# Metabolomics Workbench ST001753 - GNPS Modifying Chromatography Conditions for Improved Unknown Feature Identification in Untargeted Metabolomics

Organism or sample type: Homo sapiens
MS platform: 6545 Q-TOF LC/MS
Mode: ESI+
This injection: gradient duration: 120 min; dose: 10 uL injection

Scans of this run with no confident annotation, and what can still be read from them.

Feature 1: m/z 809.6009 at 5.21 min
strong (>30%): 184.0736 [C5H15NO4P+]
medium (5-30%): 185.0768
-> A weak lead: PC 34:1;O2, C42H82NO10P, [M+NH4]+.

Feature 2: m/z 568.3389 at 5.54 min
strong (>30%): 104.1066 [C5H14NO+] 184.0722 [C5H15NO4P+] 568.3394 [precursor]
medium (5-30%): 45.0333 [C2H5O+] 76.0742 550.3346
weak (<5%): 182.1451 263.2280 509.2644 [C27H42O7P+] 534.2431
-> Ion C30H51NO7P+, likely [M+H]+ of C30H50NO7P; structure open.

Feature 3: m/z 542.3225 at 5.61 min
strong (>30%): 104.1066 [C5H14NO+] 184.0725 [C5H15NO4P+] 483.2456 542.3209 [precursor]
medium (5-30%): 67.0534 [C5H7+] 71.0731 86.0960 [C5H12N+] 146.9811 406.3283 524.3121 [C28H47NO6P+]
-> Probably LPC 20:5, C28H48NO7P, as [M+H]+.

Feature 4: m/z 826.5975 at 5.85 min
strong (>30%): 76.0757 [C3H10NO+] 184.0721 [C5H15NO4P+] 808.5817 [C46H83NO8P+] 826.5936 [precursor]
medium (5-30%): 86.0960 [C5H12N+] 808.6706
weak (<5%): 104.1049 185.0535 524.3634 658.4452 [C35H65NO8P+]
-> Ion C46H85NO9P+, likely [M+H]+ of C46H84NO9P; structure open. Class: Glycerophospholipids.

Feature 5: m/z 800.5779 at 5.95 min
strong (>30%): 184.0734 [C5H15NO4P+]
medium (5-30%): 185.0771 782.5667 [C44H81NO8P+] 800.5723 [precursor]
weak (<5%): 76.0771
-> Probably PC 36:3;O, C44H82NO9P, as [M+H]+.

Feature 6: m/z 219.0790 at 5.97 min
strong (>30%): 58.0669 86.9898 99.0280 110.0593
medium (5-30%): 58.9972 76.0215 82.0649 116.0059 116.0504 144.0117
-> Best ion formula, uncertain: C8H15N2O3S+. The call may need more than this one scan. Much of the strong signal is not assigned to this ion.

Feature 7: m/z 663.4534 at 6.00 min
strong (>30%): 551.3310 [C34H48O4P+] 607.3898 [C38H56O4P+] 663.4536 [precursor]
medium (5-30%): 71.0863 [C5H11+] 184.0746 383.1394 [C22H24O4P+] 439.2063 495.2656 [C30H40O4P+] 546.3253 [C35H47O3P+•] 608.3939
-> [M+H]+ of C42H63O4P; best candidate, uncertain: Tris(2,4-di-tert-butylphenyl)phosphate, CC(C)(C)c1ccc(OP(=O)(Oc2ccc(C(C)(C)C)cc2C(C)(C)C)Oc2ccc(C(C)(C)C)cc2C(C)(C)C)c(C(C)(C)C)c1.
Ranked candidates for C42H63O4P [M+H]+: Tris(2,4-di-tert-butylphenyl)phosphate, CC(C)(C)c1ccc(OP(=O)(Oc2ccc(C(C)(C)C)cc2C(C)(C)C)Oc2ccc(C(C)(C)C)cc2C(C)(C)C)c(C(C)(C)C)c1 0.52; tris(3,4-ditert-butylphenyl) phosphate, CC(C)(C)c1ccc(OP(=O)(Oc2ccc(C(C)(C)C)c(C(C)(C)C)c2)Oc2ccc(C(C)(C)C)c(C(C)(C)C)c2)cc1C(C)(C)C 0.06; tris(3,5-ditert-butylphenyl) phosphate, CC(C)(C)c1cc(OP(=O)(Oc2cc(C(C)(C)C)cc(C(C)(C)C)c2)Oc2cc(C(C)(C)C)cc(C(C)(C)C)c2)cc(C(C)(C)C)c1 0.04; tris(2,5-ditert-butylphenyl) phosphate, CC(C)(C)c1ccc(C(C)(C)C)c(OP(=O)(Oc2cc(C(C)(C)C)ccc2C(C)(C)C)Oc2cc(C(C)(C)C)ccc2C(C)(C)C)c1 0.04; tris(2,3-ditert-butylphenyl) phosphate, CC(C)(C)c1cccc(OP(=O)(Oc2cccc(C(C)(C)C)c2C(C)(C)C)Oc2cccc(C(C)(C)C)c2C(C)(C)C)c1C(C)(C)C 0.03; something else 0.31

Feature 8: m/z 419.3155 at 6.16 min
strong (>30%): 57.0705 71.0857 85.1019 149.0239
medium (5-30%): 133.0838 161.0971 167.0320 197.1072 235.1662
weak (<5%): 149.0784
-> Fragments with one fitting formula: 85.1019 C6H13+, 71.0857 C5H11+, 57.0705 C4H9+.

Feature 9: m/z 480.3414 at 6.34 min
strong (>30%): 104.1074 [C5H14NO+] 480.3459 [precursor]
medium (5-30%): 44.0509 62.0604 [C2H8NO+] 95.0857 [C7H11+] 184.0710 239.1467 240.0988 [C8H19NO5P+]
weak (<5%): 210.1518 339.2877 [C21H39O3+]
-> Ion C24H51NO6P+, likely [M+H]+ of C24H50NO6P; structure open.

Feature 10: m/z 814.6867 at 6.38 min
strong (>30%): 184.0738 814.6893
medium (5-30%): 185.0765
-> Probably SM 42:2;O2, C47H93N2O6P, as [M+H]+. The selected precursor is its M+1 isotope peak.

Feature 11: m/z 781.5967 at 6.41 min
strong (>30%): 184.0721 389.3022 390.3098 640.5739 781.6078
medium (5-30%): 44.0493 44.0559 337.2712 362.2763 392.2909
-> Fragments with one fitting formula: 44.0493 C2H6N+.

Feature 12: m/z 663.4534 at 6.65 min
strong (>30%): 495.2640 [C30H40O4P+] 551.3284 [C34H48O4P+] 607.3899 [C38H56O4P+] 663.4533 [precursor]
medium (5-30%): 184.0697 310.0345 439.2064
weak (<5%): 565.5438 608.3918 619.4948
-> [M+H]+ of C42H63O4P; best candidate, uncertain: Tris(2,4-di-tert-butylphenyl)phosphate, CC(C)(C)c1ccc(OP(=O)(Oc2ccc(C(C)(C)C)cc2C(C)(C)C)Oc2ccc(C(C)(C)C)cc2C(C)(C)C)c(C(C)(C)C)c1. This scan alone may not settle the call.
Ranked candidates for C42H63O4P [M+H]+: Tris(2,4-di-tert-butylphenyl)phosphate, CC(C)(C)c1ccc(OP(=O)(Oc2ccc(C(C)(C)C)cc2C(C)(C)C)Oc2ccc(C(C)(C)C)cc2C(C)(C)C)c(C(C)(C)C)c1 0.59; something else 0.41

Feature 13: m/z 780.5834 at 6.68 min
strong (>30%): 184.0719 [C9H12O4+•] 639.5653
medium (5-30%): 44.0506 57.0336 [C3H5O+] 203.1759 363.2823 388.2902 389.3012 392.2834 721.4572
-> Best ion formula, uncertain: C45H83NO7P+.

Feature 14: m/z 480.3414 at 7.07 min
strong (>30%): 104.1065 [C5H14NO+] 480.3457 [precursor]
medium (5-30%): 44.0495 [C2H6N+] 98.0944 124.9996 [C2H6O4P+] 181.0258 [C5H10O5P+] 184.0728 [C5H15NO4P+] 339.2915 [C21H39O3+]
weak (<5%): 71.0727 156.1372 [C9H18NO+]
-> Ion C24H51NO6P+, likely [M+H]+ of C24H50NO6P; structure open. Class: Glycerophospholipids.

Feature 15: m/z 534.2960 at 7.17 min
strong (>30%): 104.1062 [C5H14NO+] 475.2229 [C21H41KO7P+] 534.2968 [precursor]
medium (5-30%): 86.0961 [C5H12N+] 139.1111 [C9H15O+] 162.9546 [C2H5KO4P+] 184.0727 367.2670 476.2279
weak (<5%): 55.0176 [C3H3O+]
-> Probably LPC 16:0, C24H50NO7P, as [M+K]+.

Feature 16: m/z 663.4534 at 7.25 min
strong (>30%): 495.2673 [C30H40O4P+] 551.3281 [C34H48O4P+] 607.3921 [C38H56O4P+] 663.4548 [precursor]
medium (5-30%): 184.0773 185.0735 350.2451 607.3287 608.3840
weak (<5%): 304.3100
-> Tentatively Tris(2,4-di-tert-butylphenyl)phosphate, CC(C)(C)c1ccc(OP(=O)(Oc2ccc(C(C)(C)C)cc2C(C)(C)C)Oc2ccc(C(C)(C)C)cc2C(C)(C)C)c(C(C)(C)C)c1 or a related isomer (C42H63O4P, [M+H]+). Class: Organic phosphoric acids and derivatives.
Ranked candidates for C42H63O4P [M+H]+: Tris(2,4-di-tert-butylphenyl)phosphate, CC(C)(C)c1ccc(OP(=O)(Oc2ccc(C(C)(C)C)cc2C(C)(C)C)Oc2ccc(C(C)(C)C)cc2C(C)(C)C)c(C(C)(C)C)c1 0.15; tris(3,4-ditert-butylphenyl) phosphate, CC(C)(C)c1ccc(OP(=O)(Oc2ccc(C(C)(C)C)c(C(C)(C)C)c2)Oc2ccc(C(C)(C)C)c(C(C)(C)C)c2)cc1C(C)(C)C 0.06; tris(3,5-ditert-butylphenyl) phosphate, CC(C)(C)c1cc(OP(=O)(Oc2cc(C(C)(C)C)cc(C(C)(C)C)c2)Oc2cc(C(C)(C)C)cc(C(C)(C)C)c2)cc(C(C)(C)C)c1 0.05; tris(2,6-ditert-butylphenyl) phosphate, CC(C)(C)c1cccc(C(C)(C)C)c1OP(=O)(Oc1c(C(C)(C)C)cccc1C(C)(C)C)Oc1c(C(C)(C)C)cccc1C(C)(C)C 0.05; tris(2,5-ditert-butylphenyl) phosphate, CC(C)(C)c1ccc(C(C)(C)C)c(OP(=O)(Oc2cc(C(C)(C)C)ccc2C(C)(C)C)Oc2cc(C(C)(C)C)ccc2C(C)(C)C)c1 0.04; something else 0.65

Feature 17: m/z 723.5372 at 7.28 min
strong (>30%): 664.4654 [C36H68NNaO6P+] 723.5389 [precursor]
medium (5-30%): 55.0542 [C4H7+] 57.0310 59.0489 [C3H7O+] 59.0609 [C2H7N2+] 86.0960 [C5H12N+] 191.1264 360.2650 500.4655
-> A weak lead: SM 34:2;O2, C39H77N2O6P, [M+Na]+.

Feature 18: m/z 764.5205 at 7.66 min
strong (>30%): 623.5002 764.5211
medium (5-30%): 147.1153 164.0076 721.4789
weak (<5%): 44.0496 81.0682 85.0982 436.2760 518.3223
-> Best ion formula, uncertain: C43H75NO8P+.

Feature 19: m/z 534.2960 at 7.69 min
strong (>30%): 104.1063 [C5H14NO+] 475.2203 [C21H41KO7P+] 534.2969 [precursor]
medium (5-30%): 86.0968 [C5H12N+] 162.9553 [C2H5KO4P+]
weak (<5%): 45.0343 [C2H5O+] 81.0683 277.9974 476.2196 [C20H40KNO7P+] 517.2820
-> Probably LPC 16:0, C24H50NO7P, as [M+K]+.

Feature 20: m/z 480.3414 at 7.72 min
strong (>30%): 104.1065 [C5H14NO+] 480.3428 [precursor]
medium (5-30%): 44.0509 62.0598 [C2H8NO+] 86.0971 [C5H12N+] 181.0261 [C5H10O5P+] 184.0738 [C5H15NO4P+] 339.2872 [C21H39O3+]
weak (<5%): 183.0616 240.0771
-> Probably LPC O-16:1, C24H50NO6P, as [M+H]+.

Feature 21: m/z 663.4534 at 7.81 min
strong (>30%): 607.3926 [C38H56O4P+] 663.4539 [precursor]
medium (5-30%): 57.0710 184.0714 242.9878 439.2083 495.2648 [C30H40O4P+] 551.2750 551.3316 [C34H48O4P+]
weak (<5%): 495.2025
-> Ion C42H64O4P+, likely [M+H]+ of C42H63O4P; structure open.
Ranked candidates for C42H63O4P [M+H]+: Tris(2,4-di-tert-butylphenyl)phosphate, CC(C)(C)c1ccc(OP(=O)(Oc2ccc(C(C)(C)C)cc2C(C)(C)C)Oc2ccc(C(C)(C)C)cc2C(C)(C)C)c(C(C)(C)C)c1 0.20; CC(C)(C)c1cc(OP(=O)(Oc2ccc(C(C)(C)C)cc2C(C)(C)C)Oc2ccc(C(C)(C)C)cc2C(C)(C)C)cc(C(C)(C)C)c1 0.04; tris(2,5-ditert-butylphenyl) phosphate, CC(C)(C)c1ccc(C(C)(C)C)c(OP(=O)(Oc2cc(C(C)(C)C)ccc2C(C)(C)C)Oc2cc(C(C)(C)C)ccc2C(C)(C)C)c1 0.03; something else 0.73

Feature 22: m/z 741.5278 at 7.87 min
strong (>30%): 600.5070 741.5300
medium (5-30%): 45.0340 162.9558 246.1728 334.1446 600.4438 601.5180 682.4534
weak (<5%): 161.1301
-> Mass differences fit C3H9N to 682.4534. Fragments with one fitting formula: 45.0340 C2H5O+.

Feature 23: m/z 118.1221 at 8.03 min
strong (>30%): 44.0496 [C2H6N+] 58.0654 [C3H8N+] 59.0732 72.0815 [C4H10N+] 91.0540
medium (5-30%): 57.0564 74.0958 [C4H12N+] 86.0980 100.1103 118.1205
-> Likely N,N-Diethylethanolamine, CCN(CC)CCO (C6H15NO, [M+H]+).
Ranked candidates for C6H15NO [M+H]+: N,N-Diethylethanolamine, CCN(CC)CCO 0.76; something else 0.24

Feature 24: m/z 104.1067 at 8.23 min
strong (>30%): 60.0809 [C3H10N+] 104.1075 [precursor]
medium (5-30%): 45.0344 [C2H5O+] 45.0575 58.0649 [C3H8N+] 72.0802 [C4H10N+]
-> [M]+ of C5H14NO; probably Choline, C[N+](C)(C)CCO or a near isomer.
Ranked candidates for C5H14NO [M]+: Choline, C[N+](C)(C)CCO 0.47; something else 0.53

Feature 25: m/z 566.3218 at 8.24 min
strong (>30%): 104.1068 [C5H14NO+] 507.2467 [C25H41NaO7P+] 566.3185 [precursor]
medium (5-30%): 59.0598 86.0958 [C5H12N+] 146.9817 [C2H5NaO4P+] 282.2700 300.3081 309.3221 310.3250
-> Probably LPC 20:4, C28H50NO7P, as [M+Na]+.

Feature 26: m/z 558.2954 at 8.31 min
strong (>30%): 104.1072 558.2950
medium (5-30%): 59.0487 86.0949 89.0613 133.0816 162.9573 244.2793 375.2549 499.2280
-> Fragments with one fitting formula: 104.1072 C5H14NO+, 59.0487 C3H7O+.

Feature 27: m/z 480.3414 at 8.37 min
strong (>30%): 104.1073 [C5H14NO+] 480.3431 [precursor]
medium (5-30%): 44.0500 [C2H6N+] 69.0694 [C5H9+] 85.0650 [C5H9O+] 86.0969 [C5H12N+] 121.1005 [C9H13+] 184.0756 339.2885 [C21H39O3+]
weak (<5%): 181.0262 [C5H10O5P+]
-> Probably LPC O-16:1, C24H50NO6P, as [M+H]+.

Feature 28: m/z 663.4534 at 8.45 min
strong (>30%): 607.3881 [C38H56O4P+] 663.4519 [precursor]
medium (5-30%): 184.0737 247.2099 373.2531 [C27H33O+] 495.2601 551.3254 [C34H48O4P+] 603.5697 607.3302 607.4667
-> Likely Tris(2,4-di-tert-butylphenyl)phosphate, CC(C)(C)c1ccc(OP(=O)(Oc2ccc(C(C)(C)C)cc2C(C)(C)C)Oc2ccc(C(C)(C)C)cc2C(C)(C)C)c(C(C)(C)C)c1 (C42H63O4P, [M+H]+). Class: Organic phosphoric acids and derivatives. This scan alone may not settle the call.
Ranked candidates for C42H63O4P [M+H]+: Tris(2,4-di-tert-butylphenyl)phosphate, CC(C)(C)c1ccc(OP(=O)(Oc2ccc(C(C)(C)C)cc2C(C)(C)C)Oc2ccc(C(C)(C)C)cc2C(C)(C)C)c(C(C)(C)C)c1 0.73; something else 0.27

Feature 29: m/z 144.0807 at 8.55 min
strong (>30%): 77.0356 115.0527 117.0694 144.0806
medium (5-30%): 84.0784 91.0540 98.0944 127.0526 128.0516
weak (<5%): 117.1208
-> Composition C10H10N+; not identified further. This scan alone may not settle the call.

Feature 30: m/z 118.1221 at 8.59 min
strong (>30%): 44.0498 [C2H6N+] 45.0339 [C2H5O+] 58.0648 [C3H8N+] 59.0724 72.0809 [C4H10N+] 91.0548
medium (5-30%): 65.0383 74.0946 100.1112 [C6H14N+] 118.1210
-> Likely N,N-Diethylethanolamine, CCN(CC)CCO (C6H15NO, [M+H]+).
Ranked candidates for C6H15NO [M+H]+: N,N-Diethylethanolamine, CCN(CC)CCO 0.77; something else 0.23

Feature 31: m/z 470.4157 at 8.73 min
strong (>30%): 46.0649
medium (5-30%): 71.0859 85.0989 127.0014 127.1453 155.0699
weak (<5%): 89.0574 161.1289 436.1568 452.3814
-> Fragments with one fitting formula: 71.0859 C5H11+, 46.0649 C2H8N+.

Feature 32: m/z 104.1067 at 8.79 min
strong (>30%): 45.0337 [C2H5O+] 58.0660 [C3H8N+] 60.0811 [C3H10N+]
medium (5-30%): 45.0582 78.0426 104.1063 [precursor]
-> [M]+ of C5H14NO; probably Choline, C[N+](C)(C)CCO or a near isomer. Class: Organonitrogen compounds.
Ranked candidates for C5H14NO [M]+: Choline, C[N+](C)(C)CCO 0.47; something else 0.53

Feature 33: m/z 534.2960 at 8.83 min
strong (>30%): 104.1063 [C5H14NO+] 475.2244 [C21H41KO7P+] 534.2934 [precursor]
medium (5-30%): 86.0965 [C5H12N+] 97.0979 124.0834 162.9527
weak (<5%): 134.0864 155.0668 221.1409
-> Probably LPC 16:0, C24H50NO7P, as [M+K]+. This scan alone may not settle the call.

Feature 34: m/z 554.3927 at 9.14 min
strong (>30%): 104.1063 [C5H14NO+] 184.0738 [C5H15NO4P+] 496.3403 [C24H51NO7P+]
medium (5-30%): 478.3285 [C24H49NO6P+] 496.2713
weak (<5%): 210.1482 [C12H20NO2+] 299.2349 327.1872 401.0750 496.4099
-> Best ion formula, uncertain: C26H57N3O7P+.
